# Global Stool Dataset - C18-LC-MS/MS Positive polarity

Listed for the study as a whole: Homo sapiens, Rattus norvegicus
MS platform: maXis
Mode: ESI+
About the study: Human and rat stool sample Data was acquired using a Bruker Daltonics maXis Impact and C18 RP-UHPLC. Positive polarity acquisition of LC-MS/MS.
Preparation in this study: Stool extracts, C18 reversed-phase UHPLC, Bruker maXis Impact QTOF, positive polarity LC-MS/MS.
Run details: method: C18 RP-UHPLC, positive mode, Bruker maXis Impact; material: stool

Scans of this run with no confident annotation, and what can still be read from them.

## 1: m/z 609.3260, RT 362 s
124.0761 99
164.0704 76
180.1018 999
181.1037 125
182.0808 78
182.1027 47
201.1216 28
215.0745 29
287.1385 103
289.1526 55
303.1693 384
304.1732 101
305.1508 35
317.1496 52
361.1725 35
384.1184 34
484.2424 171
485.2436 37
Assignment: Likely formula C33H44N4O7 ([M+H]+, ion C33H45N4O7+). Likely class: Tetrapyrroles and derivatives.
Peaks:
124.0761 = C7H10NO+
164.0704 = C9H10NO2+
180.1018 = C10H14NO2+
182.0808 = C9H12NO3+
182.1027 = C6H16NO5+
484.2424 = C26H34N3O6+
Possible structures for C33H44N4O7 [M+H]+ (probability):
0.30 CCC1=C(C)C(Cc2[nH]c(Cc3[nH]c(CC4NC(=O)C(C)=C4CCO)c(C)c3CCC(=O)O)c(CCC(=O)O)c2C)NC1=O
0.04 CC=C1C(=O)NC(Cc2[nH]c(Cc3[nH]c(=CC4NC(=O)C(C)C4CC)c(=CO)c3CCC(=O)O)c(CCC(=O)O)c2C)C1C
0.04 CCC1C(=O)NC(Cc2[nH]c(Cc3[nH]c(C=C4NC(=O)C(C)C4CC)c(C)c3CCC(=O)O)c(CCC(=O)O)c2C)C1=CO
0.62 not listed

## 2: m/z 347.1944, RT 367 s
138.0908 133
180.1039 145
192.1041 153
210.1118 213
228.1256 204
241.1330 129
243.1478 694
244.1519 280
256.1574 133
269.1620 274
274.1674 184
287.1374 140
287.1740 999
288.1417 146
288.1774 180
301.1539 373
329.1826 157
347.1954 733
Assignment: Likely formula C19H26N2O4 ([M+H]+, ion C19H27N2O4+). A better scan would help confirm this.
Peaks:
138.0908 = C8H12NO+
180.1039 = C10H14NO2+
192.1041 = C11H14NO2+
210.1118 = C11H16NO3+
228.1256 = C11H18NO4+
241.1330 = C15H17N2O+
287.1374 = C16H19N2O3+ (loss of C3H8O)
287.1740 = C17H23N2O2+ (loss of C2H4O2)
301.1539 = C17H21N2O3+ (loss of C2H6O)
347.1954 = precursor

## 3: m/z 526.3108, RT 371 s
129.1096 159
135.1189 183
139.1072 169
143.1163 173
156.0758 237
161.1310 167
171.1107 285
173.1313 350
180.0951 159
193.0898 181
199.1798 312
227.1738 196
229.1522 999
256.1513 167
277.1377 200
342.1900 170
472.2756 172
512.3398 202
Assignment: Mass differences fit 3 H2O to 472.2756. Small ions: 135.1189 C10H15+.

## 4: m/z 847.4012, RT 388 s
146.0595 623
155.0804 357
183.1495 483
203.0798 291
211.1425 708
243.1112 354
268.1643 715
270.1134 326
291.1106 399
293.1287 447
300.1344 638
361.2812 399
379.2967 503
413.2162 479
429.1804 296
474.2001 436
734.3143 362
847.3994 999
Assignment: Not annotated.

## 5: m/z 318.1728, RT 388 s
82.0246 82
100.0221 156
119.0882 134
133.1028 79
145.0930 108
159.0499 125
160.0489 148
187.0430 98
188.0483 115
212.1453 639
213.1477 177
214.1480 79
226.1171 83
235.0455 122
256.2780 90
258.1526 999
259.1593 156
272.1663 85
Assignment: Best ion formula, uncertain: C18H24NO4+.
Peaks:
133.1028 = C10H13+
212.1453 = C15H18N+
258.1526 = C16H20NO2+ (loss of C2H4O2)
272.1663 = C17H22NO2+ (loss of CH2O2)

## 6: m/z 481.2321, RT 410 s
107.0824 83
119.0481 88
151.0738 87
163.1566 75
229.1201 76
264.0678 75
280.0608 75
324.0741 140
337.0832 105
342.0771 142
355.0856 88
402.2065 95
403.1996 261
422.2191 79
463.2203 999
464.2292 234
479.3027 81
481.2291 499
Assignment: Mass differences fit H2O to 463.2203. Small ions: 163.1566 C6H19N4O+. Formula candidates: C22H33N4O8+ (91% of fragment height).

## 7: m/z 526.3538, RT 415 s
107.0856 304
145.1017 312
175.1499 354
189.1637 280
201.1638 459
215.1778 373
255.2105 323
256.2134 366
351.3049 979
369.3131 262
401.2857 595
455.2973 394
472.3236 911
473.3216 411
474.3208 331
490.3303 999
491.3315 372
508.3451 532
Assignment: Likely formula C29H51NO5S ([M+H]+, ion C29H52NO5S+).
Peaks:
107.0856 = C8H11+
145.1017 = C11H13+
175.1499 = C13H19+
189.1637 = C14H21+
201.1638 = C15H21+
215.1778 = C16H23+
255.2105 = C19H27+
351.3049 = C26H39+
369.3131 = C26H41O+
401.2857 = C26H41OS+
455.2973 = C29H43O2S+ (loss of H9NO3)
472.3236 = C29H46NO2S+ (loss of 3 H2O)
508.3451 = C29H50NO4S+ (loss of H2O)

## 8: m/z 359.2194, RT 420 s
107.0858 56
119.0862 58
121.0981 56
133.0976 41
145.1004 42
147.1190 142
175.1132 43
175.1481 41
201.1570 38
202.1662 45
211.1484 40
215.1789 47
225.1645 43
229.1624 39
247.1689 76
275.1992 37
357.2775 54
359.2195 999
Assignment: Likely formula C20H32O4 ([M+Na]+, ion C20H32NaO4+). A better scan would help confirm this.
Peaks:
107.0858 = C8H11+
119.0862 = C9H11+
147.1190 = C11H15+
175.1132 = C12H15O+
359.2195 = precursor
Possible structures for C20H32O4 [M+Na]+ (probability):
0.05 CC12CCC(O)CC1CCC1C2CC(O)C2(C)C(C(=O)O)CCC12
0.03 CC1(C(=O)O)CCCC2(C)C3CCC4CC3(CCC12)CC4(O)CO
0.03 C=C1CCC2C(C)(C(=O)O)CCCC2(C)C1CC=C(C)C(O)CO
0.89 not listed
